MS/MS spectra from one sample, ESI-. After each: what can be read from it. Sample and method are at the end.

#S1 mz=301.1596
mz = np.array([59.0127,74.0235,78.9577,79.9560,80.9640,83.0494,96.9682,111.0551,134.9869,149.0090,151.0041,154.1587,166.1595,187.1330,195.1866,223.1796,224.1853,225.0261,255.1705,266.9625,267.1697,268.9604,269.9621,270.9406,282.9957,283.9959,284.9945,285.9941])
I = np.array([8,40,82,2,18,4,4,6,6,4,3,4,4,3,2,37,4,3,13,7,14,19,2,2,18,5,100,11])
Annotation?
Precursor loses H2S to 267.1697. By mass alone: 111.0551 C5H7N2O-, 74.0235 C2H4NO2-, 59.0127 C2H3O2-. Commonly read as 74.0235 (glycinate), though other structures fit. Formula: undetermined. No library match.

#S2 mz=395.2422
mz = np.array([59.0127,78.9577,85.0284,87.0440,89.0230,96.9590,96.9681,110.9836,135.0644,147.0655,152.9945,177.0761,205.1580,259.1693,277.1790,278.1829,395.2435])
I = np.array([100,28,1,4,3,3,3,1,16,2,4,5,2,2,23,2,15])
assignment = ["C2H3O2- acetate or sugar cross-ring ion","","","","","","","","C5H11O4- (piece *OCC(CO)(CO)CO)","","","C7H13O5- (piece *CC(=O)OCC(CO)(CO)CO)","","","C17H25O3- (piece *OC(=O)CCc1cc(C(C)(C)C)c(O)c(C(C)(C)C)c1)","","C22H35O6- (precursor)"]
Which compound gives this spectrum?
[M-H]- of C22H36O6, probably CC(C)(C)c1cc(CCC(=O)OCC(CO)(CO)CO)cc(C(C)(C)C)c1O.
Structure candidates for C22H36O6 [M-H]-, most likely first: 0.72 CC(C)(C)c1cc(CCC(=O)OCC(CO)(CO)CO)cc(C(C)(C)C)c1O | 0.03 CCCCc1cc(CCC(=O)OCC(CO)(CO)CO)cc(CCCC)c1O | 0.25 other

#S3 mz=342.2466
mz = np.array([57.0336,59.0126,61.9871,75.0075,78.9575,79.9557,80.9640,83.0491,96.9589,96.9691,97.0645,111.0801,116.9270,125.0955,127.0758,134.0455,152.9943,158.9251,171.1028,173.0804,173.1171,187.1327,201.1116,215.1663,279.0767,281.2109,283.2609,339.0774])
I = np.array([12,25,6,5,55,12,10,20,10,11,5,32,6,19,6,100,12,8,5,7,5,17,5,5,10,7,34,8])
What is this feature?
By mass alone: 127.0758 C7H11O2-, 57.0336 C3H5O-. Formula: undetermined. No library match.

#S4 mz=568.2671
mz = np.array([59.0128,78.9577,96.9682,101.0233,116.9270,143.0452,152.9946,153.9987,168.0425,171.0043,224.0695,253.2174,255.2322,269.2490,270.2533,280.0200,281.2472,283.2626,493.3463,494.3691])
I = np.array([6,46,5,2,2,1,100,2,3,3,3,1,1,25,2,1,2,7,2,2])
assignment = ["C2H3O2-","O3P-","H2O4P-","","","","C3H6O5P-","","","","","","","","","","","C18H35O2-","",""]
Annotation?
Tentatively the lipid LPS 22:6 (C28H44NO9P, [M-H]-).

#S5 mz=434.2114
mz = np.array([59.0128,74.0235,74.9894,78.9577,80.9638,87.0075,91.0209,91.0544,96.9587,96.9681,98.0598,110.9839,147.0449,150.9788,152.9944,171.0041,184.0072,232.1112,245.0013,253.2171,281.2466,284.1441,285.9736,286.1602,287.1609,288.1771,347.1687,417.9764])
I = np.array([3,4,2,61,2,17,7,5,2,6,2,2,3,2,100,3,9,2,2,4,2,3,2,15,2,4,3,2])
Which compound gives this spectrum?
By mass alone: 91.0544 C7H7-, 87.0075 C3H3O3-. Formula: undetermined. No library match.

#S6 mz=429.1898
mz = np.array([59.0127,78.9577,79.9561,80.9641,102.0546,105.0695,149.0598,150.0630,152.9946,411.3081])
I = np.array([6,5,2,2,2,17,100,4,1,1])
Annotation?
By mass alone: 105.0695 C8H9-, 59.0127 C2H3O2-. Formula: undetermined. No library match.

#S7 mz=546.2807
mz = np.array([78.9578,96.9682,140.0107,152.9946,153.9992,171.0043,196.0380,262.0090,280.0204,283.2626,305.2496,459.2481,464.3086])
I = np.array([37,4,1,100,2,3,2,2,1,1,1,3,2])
assignment = ["O3P-","","","","","","","","","","","",""]
Identity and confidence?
Likely the lipid LPS 18:0 (C24H48NO9P, [M+Na-2H]-). This ion alone may not settle the call.

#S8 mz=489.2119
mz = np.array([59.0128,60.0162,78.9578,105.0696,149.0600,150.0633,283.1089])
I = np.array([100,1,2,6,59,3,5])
assignment = ["C2H3O2-","","","C8H9-","C9H9O2-","",""]
Which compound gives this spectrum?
Ion formula probably C26H33O9-.

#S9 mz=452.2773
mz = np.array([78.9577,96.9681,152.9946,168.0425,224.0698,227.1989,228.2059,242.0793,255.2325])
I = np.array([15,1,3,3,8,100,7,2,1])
assignment = ["O3P-","","","","","C14H27O2-","","",""]
Identity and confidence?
Likely the lipid LPC 13:0 (C21H44NO7P, [M-H]-).

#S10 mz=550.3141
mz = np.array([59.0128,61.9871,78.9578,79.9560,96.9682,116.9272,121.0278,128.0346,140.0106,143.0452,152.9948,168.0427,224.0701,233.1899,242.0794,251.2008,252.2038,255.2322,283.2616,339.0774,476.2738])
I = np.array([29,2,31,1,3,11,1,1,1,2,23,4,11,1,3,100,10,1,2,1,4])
assignment = ["C2H3O2-","","O3P-","","","","","","","","C3H6O5P-","C4H11NO4P-","C14H10NO2-","","","C16H27O2-","","","","",""]
Annotation?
Tentatively the lipid LPC 16:2 (C24H46NO7P, [M+CH3COO]-).

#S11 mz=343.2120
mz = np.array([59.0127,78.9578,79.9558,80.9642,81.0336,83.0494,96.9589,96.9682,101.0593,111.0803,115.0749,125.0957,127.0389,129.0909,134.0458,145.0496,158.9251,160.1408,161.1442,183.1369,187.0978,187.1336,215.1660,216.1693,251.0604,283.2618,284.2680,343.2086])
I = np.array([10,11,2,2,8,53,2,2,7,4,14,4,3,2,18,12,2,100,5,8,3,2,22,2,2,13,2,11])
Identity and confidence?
C18H31O6-; most likely C18H32O6 as [M-H]-. No structure assigned. Much of the strong signal is not assigned to this ion.

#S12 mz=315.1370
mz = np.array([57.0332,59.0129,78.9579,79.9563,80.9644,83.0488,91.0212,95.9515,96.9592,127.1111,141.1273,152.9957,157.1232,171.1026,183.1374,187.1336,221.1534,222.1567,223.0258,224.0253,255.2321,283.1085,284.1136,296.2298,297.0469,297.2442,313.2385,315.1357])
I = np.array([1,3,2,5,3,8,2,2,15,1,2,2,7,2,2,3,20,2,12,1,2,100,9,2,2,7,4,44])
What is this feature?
Precursor loses CH4O to 283.1085. Candidate ion formulas, none certain: C15H24O5P- (36% of fragment height). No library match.

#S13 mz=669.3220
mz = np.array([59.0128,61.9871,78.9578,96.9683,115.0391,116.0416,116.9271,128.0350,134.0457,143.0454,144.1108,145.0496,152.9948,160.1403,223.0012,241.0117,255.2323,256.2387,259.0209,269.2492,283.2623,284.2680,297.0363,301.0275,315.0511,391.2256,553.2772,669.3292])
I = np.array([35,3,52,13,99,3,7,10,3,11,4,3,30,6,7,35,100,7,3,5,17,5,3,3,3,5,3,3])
assignment = ["C2H3O2-","","O3P-","H2O4P-","C5H7O3-","","","","","","","","C3H6O5P-","","","","","","","","C18H35O2-","","","","","","",""]
What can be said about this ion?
Ion formula C30H54O14P-; adduct and structure open. Likely class: Glycerophospholipids.

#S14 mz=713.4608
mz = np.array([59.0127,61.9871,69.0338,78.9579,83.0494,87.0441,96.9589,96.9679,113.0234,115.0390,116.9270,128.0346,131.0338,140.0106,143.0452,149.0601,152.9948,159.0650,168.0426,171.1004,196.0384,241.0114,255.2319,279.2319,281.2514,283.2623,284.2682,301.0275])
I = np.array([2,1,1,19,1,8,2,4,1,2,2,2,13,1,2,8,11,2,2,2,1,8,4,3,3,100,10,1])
assignment = ["","","","","","C4H7O2-","","","","","","","C5H7O4-","","","C9H9O2-","","","","","","","","","","C18H35O2-","",""]
Which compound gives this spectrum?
Ion formula probably C42H65O9-.

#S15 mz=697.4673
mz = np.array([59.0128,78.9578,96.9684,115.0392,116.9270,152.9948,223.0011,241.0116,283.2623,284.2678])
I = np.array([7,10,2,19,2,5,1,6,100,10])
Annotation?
By mass alone: 115.0392 C5H7O3-, 59.0128 C2H3O2-. Formula: undetermined. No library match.

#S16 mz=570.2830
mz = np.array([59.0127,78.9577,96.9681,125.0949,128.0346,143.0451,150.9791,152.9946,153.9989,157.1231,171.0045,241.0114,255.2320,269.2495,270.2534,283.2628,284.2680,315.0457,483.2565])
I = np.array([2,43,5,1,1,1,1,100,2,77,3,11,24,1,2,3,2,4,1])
assignment = ["","O3P-","H2O4P-","","","","","C3H6O5P-","","C9H17O2-","","","C16H31O2-","","","","","",""]
Annotation?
Likely the lipid LPS 22:5 (C28H46NO9P, [M-H]-).

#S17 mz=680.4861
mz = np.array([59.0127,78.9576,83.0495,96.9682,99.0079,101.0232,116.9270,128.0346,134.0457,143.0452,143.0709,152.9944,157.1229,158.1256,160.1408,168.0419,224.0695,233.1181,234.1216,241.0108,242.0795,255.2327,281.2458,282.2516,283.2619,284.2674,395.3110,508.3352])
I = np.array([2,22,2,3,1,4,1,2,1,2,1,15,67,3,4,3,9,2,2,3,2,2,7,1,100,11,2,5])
assignment = ["","O3P-","","","","C4H5O3-","","","","","","C3H6O5P-","C9H17O2-","","","","C14H10NO2-","","","","","","C18H33O2-","","C18H35O2-","","","C25H51NO7P-"]
What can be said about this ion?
Ion formula probably C35H71NO9P-.

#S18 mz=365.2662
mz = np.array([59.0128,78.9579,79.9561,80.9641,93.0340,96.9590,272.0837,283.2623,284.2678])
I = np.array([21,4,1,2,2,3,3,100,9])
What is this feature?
By mass alone: 59.0128 C2H3O2-. Candidate ion formulas, none certain: C20H36F3O2- (58% of fragment height). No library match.

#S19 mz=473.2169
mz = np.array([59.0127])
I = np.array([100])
assignment = ["C2H3O2-"]
What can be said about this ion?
Ion formula probably C26H33O8-. A better scan would help confirm this.
Structure candidates for C24H30O6 [M+CH3COO]-, most likely first: 0.11 CC(=O)OCC(=O)C1(O)C(C)CC2C3CCC4=CC(=O)C=CC4(C)C3C(=O)CC21C | 0.89 other

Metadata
Organism listed for the study: Rattus norvegicus
Instrument: Thermo Q Exactive HF-X Orbitrap
Method: negative ion mode, reversed phase HSS T3
Sample metadata: chromatography: Reversed phase; ACQUITY UPLC HSS T3 (100 x 2.1mm,1.8um); material: Rat H9C2 cell line
Title: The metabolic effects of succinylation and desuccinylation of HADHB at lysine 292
